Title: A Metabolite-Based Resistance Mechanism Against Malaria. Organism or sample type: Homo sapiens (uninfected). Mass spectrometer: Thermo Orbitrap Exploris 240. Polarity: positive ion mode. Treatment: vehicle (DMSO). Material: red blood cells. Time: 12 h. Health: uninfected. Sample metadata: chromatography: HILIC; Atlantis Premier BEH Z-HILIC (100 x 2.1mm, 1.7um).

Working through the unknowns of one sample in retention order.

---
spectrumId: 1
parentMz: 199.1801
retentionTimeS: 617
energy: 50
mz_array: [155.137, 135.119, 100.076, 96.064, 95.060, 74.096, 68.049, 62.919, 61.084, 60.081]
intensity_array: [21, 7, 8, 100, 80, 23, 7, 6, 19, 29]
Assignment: Best ion formula, uncertain: C11H23N2O+. The spectrum may be mixed.

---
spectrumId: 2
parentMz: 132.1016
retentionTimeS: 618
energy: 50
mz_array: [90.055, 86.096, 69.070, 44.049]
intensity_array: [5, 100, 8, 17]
annotation: ["C3H8NO2+ (loss of C3H6)", "C5H12N+ (loss of CH2O2)", "C5H9+ (loss of CH5NO2)", "C2H6N+ (loss of C4H8O2)"]
Assignment: Likely Leucine, CC(C)CC(N)C(=O)O or a close isomer (C6H13NO2, [M+H]+). Likely class: Carboxylic acids and derivatives.
Ranked candidates for C6H13NO2 [M+H]+: Leucine, CC(C)CC(N)C(=O)O, p=0.82 | other, p=0.18

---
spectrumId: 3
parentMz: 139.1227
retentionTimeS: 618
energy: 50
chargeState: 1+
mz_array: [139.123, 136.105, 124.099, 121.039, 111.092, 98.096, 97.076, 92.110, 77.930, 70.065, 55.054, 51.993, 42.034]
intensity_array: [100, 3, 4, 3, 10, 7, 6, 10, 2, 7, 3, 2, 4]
annotation: ["precursor", null, null, null, "C6H11N2+ (loss of C2H4)", "C6H12N+ (loss of C2H3N)", "C5H9N2+ (loss of C3H6)", null, null, "C4H8N+ (loss of C4H7N)", "C4H7+ (loss of C4H8N2)", null, "C2H4N+ (loss of C6H11N)"]
Assignment: Ion formula C8H15N2+; adduct and structure open.

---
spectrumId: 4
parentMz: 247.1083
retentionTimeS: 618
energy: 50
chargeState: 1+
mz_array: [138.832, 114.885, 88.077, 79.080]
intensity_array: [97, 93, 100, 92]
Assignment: Best ion formula, uncertain: C8H20N2NaO3S+. Another ion of the same compound would help confirm this. Much of the strong signal is not assigned to this ion.

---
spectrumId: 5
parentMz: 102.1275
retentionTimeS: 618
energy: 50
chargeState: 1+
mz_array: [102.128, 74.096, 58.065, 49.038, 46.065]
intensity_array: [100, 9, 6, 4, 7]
annotation: ["precursor", "C4H12N+ (loss of C2H4)", "C3H8N+ (loss of C3H8)", null, "C2H8N+ (loss of C4H8)"]
Assignment: Likely Triethylamine, CCN(CC)CC (C6H15N, [M+H]+). Likely class: Organonitrogen compounds.
Ranked candidates for C6H15N [M+H]+: Triethylamine, CCN(CC)CC, p=0.70 | other, p=0.30

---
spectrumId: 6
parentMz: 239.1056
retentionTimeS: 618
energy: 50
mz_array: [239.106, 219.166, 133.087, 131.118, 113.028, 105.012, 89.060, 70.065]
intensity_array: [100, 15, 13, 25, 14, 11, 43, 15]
annotation: ["precursor", null, null, "C6H15N2O+ (loss of C2H4O3S)", null, "C2H5N2OS+ (loss of C6H14O3)", "C4H9O2+ (loss of C4H10N2O2S)", "C4H8N+ (loss of C4H11NO4S)"]
Assignment: Best ion formula, uncertain: C8H19N2O4S+. The spectrum may be mixed.
Ranked candidates for C8H18N2O4S [M+H]+: 4-(2-Hydroxyethyl)-1-piperazineethanesulfonic acid, O=S(=O)(O)CCN1CCN(CCO)CC1, p=0.16 | other, p=0.84

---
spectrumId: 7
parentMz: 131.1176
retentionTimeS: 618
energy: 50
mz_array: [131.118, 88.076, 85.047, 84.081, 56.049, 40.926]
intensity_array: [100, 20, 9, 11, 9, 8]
annotation: ["precursor", "C4H10NO+ (loss of C2H5N)", null, "C5H10N+ (loss of CH5NO)", "C3H6N+ (loss of C3H9NO)", null]
Assignment: Tentatively 1-Piperazineethanol, OCCN1CCNCC1 (C6H14N2O, [M+H]+).
Ranked candidates for C6H14N2O [M+H]+: 1-Piperazineethanol, OCCN1CCNCC1, p=0.59 | other, p=0.41

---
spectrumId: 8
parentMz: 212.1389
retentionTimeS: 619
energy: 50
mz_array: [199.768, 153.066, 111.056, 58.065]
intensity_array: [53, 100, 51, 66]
annotation: [null, "C7H9N2O2+ (loss of C3H9N)", "C5H7N2O+ (loss of C5H11NO)", "C3H8N+ (loss of C7H10N2O2)"]
Assignment: Likely formula C10H17N3O2 ([M+H]+, ion C10H18N3O2+). The spectrum may be mixed.

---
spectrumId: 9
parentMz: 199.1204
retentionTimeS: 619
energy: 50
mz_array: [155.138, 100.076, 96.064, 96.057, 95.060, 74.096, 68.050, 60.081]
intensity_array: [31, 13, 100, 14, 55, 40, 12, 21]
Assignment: Low-mass fragments fit 100.076 C5H10NO+, 95.060 C5H7N2+, 74.096 C4H12N+, 68.050 C4H6N+, 60.081 C3H10N+. Formula: undetermined. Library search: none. The spectrum may be mixed.

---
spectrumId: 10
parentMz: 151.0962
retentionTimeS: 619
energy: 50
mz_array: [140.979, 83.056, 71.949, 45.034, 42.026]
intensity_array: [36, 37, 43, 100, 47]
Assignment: Likely formula C6H14O4 ([M+H]+, ion C6H15O4+). Much of the strong signal is not assigned to this ion.

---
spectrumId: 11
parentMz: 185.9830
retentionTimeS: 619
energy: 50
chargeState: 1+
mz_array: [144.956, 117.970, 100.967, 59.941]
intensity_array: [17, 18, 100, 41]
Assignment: Likely inorganic or metal-containing ion.

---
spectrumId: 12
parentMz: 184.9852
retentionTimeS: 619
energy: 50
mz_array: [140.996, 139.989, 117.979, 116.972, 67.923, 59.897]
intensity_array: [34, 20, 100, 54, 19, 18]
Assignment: Likely inorganic or metal-containing ion.

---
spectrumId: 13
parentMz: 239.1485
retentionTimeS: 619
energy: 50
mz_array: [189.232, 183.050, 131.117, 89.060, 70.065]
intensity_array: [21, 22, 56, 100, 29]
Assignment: Low-mass fragments fit 131.117 C6H15N2O+, 89.060 C4H9O2+, 70.065 C4H8N+. Formula: undetermined. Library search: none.

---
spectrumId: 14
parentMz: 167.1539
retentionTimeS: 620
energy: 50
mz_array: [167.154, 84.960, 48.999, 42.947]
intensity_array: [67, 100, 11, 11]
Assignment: Best ion formula, uncertain: C10H19N2+. Much of the strong signal is not assigned to this ion. The spectrum may be mixed.

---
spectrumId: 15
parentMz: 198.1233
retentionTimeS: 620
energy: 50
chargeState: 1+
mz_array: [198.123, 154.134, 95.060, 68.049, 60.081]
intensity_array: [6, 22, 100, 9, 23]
annotation: ["precursor", "C8H16N3+ (loss of CO2)", "C5H7N2+ (loss of C4H9NO2)", "C4H6N+ (loss of C5H10N2O2)", "C3H10N+ protonated trimethylamine"]
Assignment: Likely Hercynine, C[N+](C)(C)C(Cc1cnc[nH]1)C(=O)[O-] (C9H15N3O2, [M+H]+). Likely class: Carboxylic acids and derivatives.
Ranked candidates for C9H15N3O2 [M+H]+: Hercynine, C[N+](C)(C)C(Cc1cnc[nH]1)C(=O)[O-], p=0.71 | other, p=0.29

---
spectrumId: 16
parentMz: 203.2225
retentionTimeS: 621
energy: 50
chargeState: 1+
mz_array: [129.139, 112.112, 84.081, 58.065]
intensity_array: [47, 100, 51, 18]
annotation: ["C7H17N2+ from *CCCCNCCCN", null, "C5H10N+ (loss of C5H17N3)", "C3H8N+ (loss of C7H19N3)"]
Assignment: Best structure, with high confidence: Spermine, NCCCNCCCCNCCCN (C10H26N4, [M+H]+).
Ranked candidates for C10H26N4 [M+H]+: Spermine, NCCCNCCCCNCCCN, p=0.93 | other, p=0.07

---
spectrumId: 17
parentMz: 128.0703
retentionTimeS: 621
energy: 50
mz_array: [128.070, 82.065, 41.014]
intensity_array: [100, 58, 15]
annotation: ["precursor", "C5H8N+ (loss of CH2O2)", null]
Assignment: Ion formula C6H10NO2+; adduct and structure open. A better scan would help confirm this.
Ranked candidates: O=C(O)C1=NCCCC1 as [M+H]+, p=0.28 | Isoguvacine, O=C(O)C1=CCNCC1 as [M+H]+, p=0.06 | O=C(O)C1CCC(O)CN1 as [M+H-H2O]+, p=0.04 | 4-Methylene-proline, C=C1CNC(C(=O)O)C1 as [M+H]+, p=0.04 | other, p=0.58

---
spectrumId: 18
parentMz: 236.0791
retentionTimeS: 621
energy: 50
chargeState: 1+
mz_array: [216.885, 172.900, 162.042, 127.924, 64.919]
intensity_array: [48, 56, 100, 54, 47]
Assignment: Ion formula C9H15KN3O2+; adduct and structure open. Another ion of the same compound would help confirm this. Much of the strong signal is not assigned to this ion.

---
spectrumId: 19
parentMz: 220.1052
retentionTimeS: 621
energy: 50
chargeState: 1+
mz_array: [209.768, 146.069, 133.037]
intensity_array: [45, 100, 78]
annotation: [null, "C6H9N3Na+ (loss of C3H6O2)", "C5H6N2NaO+ (loss of C4H9NO)"]
Assignment: Likely formula C9H15N3O2 ([M+Na]+, ion C9H15N3NaO2+).

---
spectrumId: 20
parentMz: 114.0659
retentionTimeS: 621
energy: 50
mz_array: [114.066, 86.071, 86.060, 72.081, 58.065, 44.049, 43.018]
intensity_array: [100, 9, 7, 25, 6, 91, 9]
annotation: ["precursor", "C3H8N3+ (loss of CO)", null, null, "C3H8N+ (loss of CN2O)", "C2H6N+ (loss of C2H2N2O)", "C2H3O+ (loss of C2H5N3)"]
Assignment: Likely Creatinine, CN1CC(=O)NC1=N (C4H7N3O, [M+H]+). Likely class: Carboxylic acids and derivatives.
Ranked candidates for C4H7N3O [M+H]+: Creatinine, CN1CC(=O)NC1=N, p=0.87 | other, p=0.13

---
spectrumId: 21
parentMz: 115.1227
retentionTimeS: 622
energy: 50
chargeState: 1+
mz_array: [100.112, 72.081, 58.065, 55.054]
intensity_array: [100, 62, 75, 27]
annotation: [null, "C4H10N+ (loss of C2H5N)", "C3H8N+ (loss of C3H7N)", "C4H7+ (loss of C2H8N2)"]
Assignment: Ion formula C6H15N2+; adduct and structure open.

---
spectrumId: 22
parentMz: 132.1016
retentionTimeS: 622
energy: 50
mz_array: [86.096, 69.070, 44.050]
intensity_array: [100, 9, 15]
annotation: ["C5H12N+ (loss of CH2O2)", "C5H9+ (loss of CH5NO2)", "C2H6N+ (loss of C4H8O2)"]
Assignment: Likely Leucine, CC(C)CC(N)C(=O)O or a close isomer (C6H13NO2, [M+H]+). Likely class: Carboxylic acids and derivatives.
Ranked candidates for C6H13NO2 [M+H]+: Leucine, CC(C)CC(N)C(=O)O, p=0.83 | other, p=0.17

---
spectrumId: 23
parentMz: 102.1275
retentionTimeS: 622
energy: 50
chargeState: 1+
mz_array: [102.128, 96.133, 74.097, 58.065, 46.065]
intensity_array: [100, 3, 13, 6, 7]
annotation: ["precursor", null, "C4H12N+ (loss of C2H4)", "C3H8N+ (loss of C3H8)", "C2H8N+ (loss of C4H8)"]
Assignment: Likely Triethylamine, CCN(CC)CC (C6H15N, [M+H]+). Likely class: Organonitrogen compounds.
Ranked candidates for C6H15N [M+H]+: Triethylamine, CCN(CC)CC, p=0.71 | other, p=0.29

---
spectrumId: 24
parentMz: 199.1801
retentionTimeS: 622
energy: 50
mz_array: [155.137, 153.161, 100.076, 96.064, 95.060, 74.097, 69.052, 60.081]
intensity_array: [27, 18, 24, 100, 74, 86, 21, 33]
annotation: [null, null, "C5H10NO+ (loss of C6H13N)", null, "C5H7N2+ (loss of C6H16O)", "C4H12N+ (loss of C7H11NO)", null, "C3H10N+ (loss of C8H13NO)"]
Assignment: Best ion formula, uncertain: C11H23N2O+. The spectrum may be mixed.

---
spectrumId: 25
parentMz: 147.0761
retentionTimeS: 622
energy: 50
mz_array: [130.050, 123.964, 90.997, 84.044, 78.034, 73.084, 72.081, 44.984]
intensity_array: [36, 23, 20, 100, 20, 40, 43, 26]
annotation: ["C5H8NO3+ (loss of NH3)", null, null, "C4H6NO+ (loss of CH5NO2)", null, null, "C4H10N+ (loss of CHNO3)", null]
Assignment: Likely Glutamine, NC(=O)CCC(N)C(=O)O (C5H10N2O3, [M+H]+). Likely class: Carboxylic acids and derivatives.
Ranked candidates for C5H10N2O3 [M+H]+: Glutamine, NC(=O)CCC(N)C(=O)O, p=0.86 | other, p=0.14

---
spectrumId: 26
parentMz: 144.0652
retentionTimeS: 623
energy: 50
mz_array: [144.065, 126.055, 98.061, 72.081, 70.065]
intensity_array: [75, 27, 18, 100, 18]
annotation: ["precursor", "C6H8NO2+ (loss of H2O)", "C5H8NO+ (loss of CH2O2)", "C4H10N+ (loss of C2O3)", "C4H8N+ (loss of C2H2O3)"]
Assignment: Likely formula C6H9NO3 ([M+H]+, ion C6H10NO3+). The spectrum may be mixed.
Ranked candidates for C6H9NO3 [M+H]+: Trimethadione, CN1C(=O)OC(C)(C)C1=O, p=0.23 | other, p=0.77

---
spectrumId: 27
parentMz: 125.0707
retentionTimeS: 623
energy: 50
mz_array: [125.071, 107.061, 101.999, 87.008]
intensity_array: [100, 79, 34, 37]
annotation: ["precursor", "C6H7N2+ (loss of H2O)", null, null]
Assignment: Likely formula C6H8N2O ([M+H]+, ion C6H9N2O+).
Ranked candidates for C6H8N2O [M+H]+: (2-amino-3-pyridinyl)methanol, Nc1ncccc1CO, p=0.10 | 4-aminopyridine-3-methanol, Nc1ccncc1CO, p=0.06 | 1,4,5,6-tetrahydrocyclopenta[d]imidazol-5-ol, OC1Cc2nc[nH]c2C1, p=0.03 | other, p=0.81

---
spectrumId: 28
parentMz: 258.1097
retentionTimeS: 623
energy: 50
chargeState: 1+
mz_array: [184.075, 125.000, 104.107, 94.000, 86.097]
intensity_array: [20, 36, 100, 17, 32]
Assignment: Ranked ion formulas (unconfirmed): C8H21NO6P+ (score 0.73, explains 72%). Assuming C8H21NO6P+: peaks explained: 125.000 C2H6O4P+, 104.107 C5H14NO+, 86.097 C5H12N+. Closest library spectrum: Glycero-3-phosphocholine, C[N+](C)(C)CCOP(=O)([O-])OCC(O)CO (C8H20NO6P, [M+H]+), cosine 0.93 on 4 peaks; too weak to name it.

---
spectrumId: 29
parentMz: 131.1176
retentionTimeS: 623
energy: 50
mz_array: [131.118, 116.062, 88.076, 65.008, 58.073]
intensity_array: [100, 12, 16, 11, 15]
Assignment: Ion formula C6H15N2O+; adduct and structure open. May be an in-source fragment.
